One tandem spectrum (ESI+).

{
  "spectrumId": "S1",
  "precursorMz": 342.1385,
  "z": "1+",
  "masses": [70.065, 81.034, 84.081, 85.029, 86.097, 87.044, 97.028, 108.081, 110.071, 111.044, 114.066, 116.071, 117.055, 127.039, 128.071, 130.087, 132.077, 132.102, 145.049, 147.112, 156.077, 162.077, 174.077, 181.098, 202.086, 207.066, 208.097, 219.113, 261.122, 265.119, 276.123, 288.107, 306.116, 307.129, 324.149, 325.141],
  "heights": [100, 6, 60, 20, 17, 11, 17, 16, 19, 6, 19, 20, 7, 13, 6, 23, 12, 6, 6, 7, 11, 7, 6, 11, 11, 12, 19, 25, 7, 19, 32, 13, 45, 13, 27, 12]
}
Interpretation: Precursor loses 3 H2O to 288.107. Small ions: 147.112 C6H15N2O2+, 132.102 C6H14NO2+, 130.087 C6H12NO2+, 128.071 C6H10NO2+, 117.055 C5H9O3+, 116.071 C5H10NO2+, 114.066 C4H8N3O+, 111.044 C6H7O2+, 110.071 C5H8N3+, 108.081 C7H10N+, 97.028 C5H5O2+, 87.044 C4H7O2+, 86.097 C5H12N+, 85.029 C4H5O2+, 84.081 C5H10N+, 81.034 C5H5O+, 70.065 C4H8N+. No confident formula. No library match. Elutes at 0.3 min.
